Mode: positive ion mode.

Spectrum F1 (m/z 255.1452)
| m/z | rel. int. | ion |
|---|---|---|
| 238.117 | 13 | C11H16N3O3+ |
| 231.052 | 8 |  |
| 195.116 | 7 |  |
| 194.119 | 6 |  |
| 185.097 | 6 |  |
| 184.108 | 37 | C8H14N3O2+ |
| 184.070 | 7 |  |
| 179.098 | 8 |  |
| 178.098 | 40 | C9H12N3O+ |
| 176.044 | 6 |  |
| 175.115 | 7 |  |
| 167.083 | 11 |  |
| 162.113 | 7 | C7H16NO3+ |
| 161.095 | 6 |  |
| 150.104 | 9 |  |
| 136.088 | 24 | C7H10N3+ |
| 125.076 | 11 |  |
| 124.088 | 100 |  |
Annotation: Best ion formula, uncertain: C11H19N4O3+. RT = 3.0 min.
Ranked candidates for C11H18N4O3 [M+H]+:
  COC(=O)C(Cc1cn(C)cn1)NC(=O)CCN (in silico) 9%
  COC(=O)C(Cc1cncn1C)NC(=O)CCN (in silico) 3%
  other 88%

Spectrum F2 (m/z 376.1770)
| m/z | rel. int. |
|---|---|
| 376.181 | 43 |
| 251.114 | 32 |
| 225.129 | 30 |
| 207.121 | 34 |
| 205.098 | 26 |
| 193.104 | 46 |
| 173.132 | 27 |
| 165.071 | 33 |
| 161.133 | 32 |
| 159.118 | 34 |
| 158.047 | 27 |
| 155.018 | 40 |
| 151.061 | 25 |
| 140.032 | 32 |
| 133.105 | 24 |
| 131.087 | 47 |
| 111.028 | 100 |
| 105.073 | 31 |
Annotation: Fragments with one fitting formula: 161.133 C12H17+, 159.118 C12H15+, 131.087 C10H11+. No formula scored well. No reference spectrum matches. RT = 3.1 min

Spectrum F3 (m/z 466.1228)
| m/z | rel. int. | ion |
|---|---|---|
| 342.231 | 9 |  |
| 296.139 | 9 |  |
| 279.148 | 8 |  |
| 245.047 | 58 |  |
| 244.978 | 10 | C5H9O7S2+ |
| 244.140 | 12 |  |
| 243.142 | 20 | C13H23O2S+ |
| 234.083 | 14 |  |
| 222.076 | 14 | C11H12NO4+ |
| 215.142 | 16 |  |
| 201.125 | 17 |  |
| 177.094 | 10 | C8H17O2S+ |
| 166.092 | 11 |  |
| 165.091 | 100 | C10H13O2+ |
| 165.057 | 11 | C12H7N+• |
| 153.115 | 9 |  |
| 133.105 | 8 | C7H17S+ |
| 126.010 | 16 |  |
Annotation: Best ion formula, uncertain: C18H28NO9S2+. A better scan would help confirm this. RT = 3.1 min.
Ranked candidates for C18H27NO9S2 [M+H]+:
  Cc1c(C)c2c(c(C)c1OS(=O)(=O)O)CCC(C)(CCC(=O)NCCS(=O)(=O)O)O2 (in silico) 14%
  other 86%

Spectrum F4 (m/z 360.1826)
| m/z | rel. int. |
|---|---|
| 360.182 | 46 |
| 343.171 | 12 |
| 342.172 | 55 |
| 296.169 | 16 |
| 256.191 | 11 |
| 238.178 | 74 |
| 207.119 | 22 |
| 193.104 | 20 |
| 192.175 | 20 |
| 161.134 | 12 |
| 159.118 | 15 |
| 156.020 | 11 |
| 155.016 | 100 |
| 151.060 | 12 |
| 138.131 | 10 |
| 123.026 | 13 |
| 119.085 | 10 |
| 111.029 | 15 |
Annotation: Neutral losses: H2O to 342.172, CH2O2 + H2O to 296.169. No formula scored well. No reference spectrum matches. RT = 3.7 min

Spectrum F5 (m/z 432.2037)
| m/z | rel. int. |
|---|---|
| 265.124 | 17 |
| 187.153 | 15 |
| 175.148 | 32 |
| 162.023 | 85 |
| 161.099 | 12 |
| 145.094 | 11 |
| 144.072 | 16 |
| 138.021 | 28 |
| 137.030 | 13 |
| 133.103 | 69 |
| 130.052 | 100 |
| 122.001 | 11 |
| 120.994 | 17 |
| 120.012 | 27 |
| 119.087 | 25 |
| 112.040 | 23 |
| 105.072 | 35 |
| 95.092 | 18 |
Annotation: Fragments with one fitting formula: 119.087 C9H11+, 112.040 C5H6NO2+. No formula scored well. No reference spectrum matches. RT = 3.7 min

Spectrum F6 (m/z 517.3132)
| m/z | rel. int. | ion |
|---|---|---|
| 464.289 | 22 |  |
| 463.287 | 100 | C27H43O4S+ |
| 462.266 | 16 |  |
| 384.331 | 11 |  |
| 383.330 | 29 |  |
| 366.322 | 11 |  |
| 365.317 | 33 |  |
| 337.250 | 17 |  |
| 255.208 | 14 |  |
| 241.195 | 10 | C18H25+ |
| 227.180 | 15 | C17H23+ |
| 227.142 | 9 | C16H19O+ |
| 215.179 | 11 | C16H23+ |
| 213.164 | 20 | C16H21+ |
| 208.065 | 9 |  |
| 199.149 | 13 | C15H19+ |
| 159.118 | 12 | C12H15+ |
| 145.101 | 10 | C11H13+ |
Annotation: Ion C27H49O7S+, likely [M+H]+ of C27H48O7S; structure open. Class: Steroids and steroid derivatives. RT = 5.4 min.
Ranked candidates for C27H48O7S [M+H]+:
  CC(CCCC(C)C1CCC2C3C(O)CC4CC(O)CCC4(C)C3CC(O)C12C)COS(=O)(=O)O (in silico) 13%
  other 87%

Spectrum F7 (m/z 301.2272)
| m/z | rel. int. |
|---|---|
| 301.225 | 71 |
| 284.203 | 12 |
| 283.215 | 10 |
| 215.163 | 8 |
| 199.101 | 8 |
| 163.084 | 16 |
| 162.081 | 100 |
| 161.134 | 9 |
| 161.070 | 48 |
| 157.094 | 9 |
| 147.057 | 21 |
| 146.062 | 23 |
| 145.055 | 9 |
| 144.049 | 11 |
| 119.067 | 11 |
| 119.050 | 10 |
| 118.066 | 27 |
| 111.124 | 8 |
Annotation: Fragments with one fitting formula: 161.134 C12H17+, 118.066 C8H8N+. No formula scored well. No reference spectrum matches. RT = 5.7 min

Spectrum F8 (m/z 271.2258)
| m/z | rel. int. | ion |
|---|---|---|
| 271.225 | 10 | C16H31O3+ (precursor) |
| 217.195 | 8 | C16H25+ |
| 208.215 | 8 |  |
| 207.211 | 25 | C15H27+ |
| 161.137 | 12 |  |
| 151.154 | 8 |  |
| 136.125 | 10 |  |
| 135.116 | 21 | C10H15+ |
| 123.117 | 30 | C9H15+ |
| 121.103 | 19 |  |
| 111.121 | 12 |  |
| 110.108 | 7 |  |
| 109.102 | 100 | C8H13+ |
| 109.079 | 7 |  |
| 107.086 | 13 | C8H11+ |
| 105.062 | 9 |  |
| 96.094 | 8 |  |
| 95.089 | 71 |  |
Annotation: Best ion formula, uncertain: C16H31O3+. RT = 6.0 min.
Ranked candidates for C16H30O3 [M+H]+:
  Malyngolide, CCCCCCCCCC1(CO)CCC(C)C(=O)O1 6%
  13,14,15,16-tetranorlabdane-8alpha,12,18-triol, CC1(O)CCC2C(C)(CO)CCCC2(C)C1CCO 4%
  other 90%

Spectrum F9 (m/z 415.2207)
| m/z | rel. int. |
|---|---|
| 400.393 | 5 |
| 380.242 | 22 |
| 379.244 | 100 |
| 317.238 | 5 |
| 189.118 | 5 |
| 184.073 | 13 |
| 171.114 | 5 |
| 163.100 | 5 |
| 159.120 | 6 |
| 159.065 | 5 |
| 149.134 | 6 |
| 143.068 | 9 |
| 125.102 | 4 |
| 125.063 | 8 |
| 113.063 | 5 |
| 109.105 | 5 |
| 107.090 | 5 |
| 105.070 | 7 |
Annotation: Neutral losses: HCl to 379.244. Fragments with one fitting formula: 149.134 C11H17+, 105.070 C8H9+. No formula scored well. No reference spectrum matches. RT = 6.5 min

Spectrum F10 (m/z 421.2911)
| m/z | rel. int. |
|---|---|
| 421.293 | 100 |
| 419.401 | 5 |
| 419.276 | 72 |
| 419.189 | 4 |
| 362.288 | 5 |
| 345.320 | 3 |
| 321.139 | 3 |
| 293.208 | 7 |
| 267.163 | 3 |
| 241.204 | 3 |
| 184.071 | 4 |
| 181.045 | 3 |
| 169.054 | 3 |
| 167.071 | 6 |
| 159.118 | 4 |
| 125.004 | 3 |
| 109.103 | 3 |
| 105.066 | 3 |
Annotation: Fragments with one fitting formula: 159.118 C12H15+. Candidate ion formulas, none certain: C20H41N2O7+ (score 0.11, explains 56%). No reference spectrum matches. RT = 6.8 min

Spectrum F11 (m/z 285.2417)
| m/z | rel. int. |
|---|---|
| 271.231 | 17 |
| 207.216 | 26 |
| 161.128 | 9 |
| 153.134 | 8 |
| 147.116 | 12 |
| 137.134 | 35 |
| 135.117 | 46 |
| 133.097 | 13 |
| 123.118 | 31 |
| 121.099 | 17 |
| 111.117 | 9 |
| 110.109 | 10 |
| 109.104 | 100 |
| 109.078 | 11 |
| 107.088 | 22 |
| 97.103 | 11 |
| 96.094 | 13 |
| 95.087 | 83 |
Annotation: Best ion formula, uncertain: C17H33O3+. RT = 6.8 min

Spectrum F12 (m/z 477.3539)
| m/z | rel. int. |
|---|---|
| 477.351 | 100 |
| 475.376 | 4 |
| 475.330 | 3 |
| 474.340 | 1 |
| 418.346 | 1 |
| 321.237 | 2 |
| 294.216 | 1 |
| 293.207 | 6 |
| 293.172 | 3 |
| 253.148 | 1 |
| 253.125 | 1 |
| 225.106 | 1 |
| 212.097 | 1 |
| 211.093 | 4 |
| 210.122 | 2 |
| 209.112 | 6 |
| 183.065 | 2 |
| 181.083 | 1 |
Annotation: Candidate ion formulas, none certain: C24H49N2O7+ (score 0.09, explains 65%). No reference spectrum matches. RT = 8.1 min

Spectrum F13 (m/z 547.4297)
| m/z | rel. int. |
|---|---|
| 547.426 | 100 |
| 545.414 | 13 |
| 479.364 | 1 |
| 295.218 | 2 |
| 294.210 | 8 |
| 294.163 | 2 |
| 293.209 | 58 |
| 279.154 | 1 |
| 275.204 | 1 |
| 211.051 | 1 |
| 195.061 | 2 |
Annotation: Candidate ion formulas, none certain: C29H59N2O7+ (score 0.10, explains 94%). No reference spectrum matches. RT = 8.6 min

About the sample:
Source given for the study: animalia
Mass spectrometer: maXis
Preparation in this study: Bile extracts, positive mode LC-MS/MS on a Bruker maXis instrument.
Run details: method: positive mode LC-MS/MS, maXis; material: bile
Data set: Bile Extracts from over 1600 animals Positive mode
Keywords: Bile Acids, Animals, Bile Salts
MassIVE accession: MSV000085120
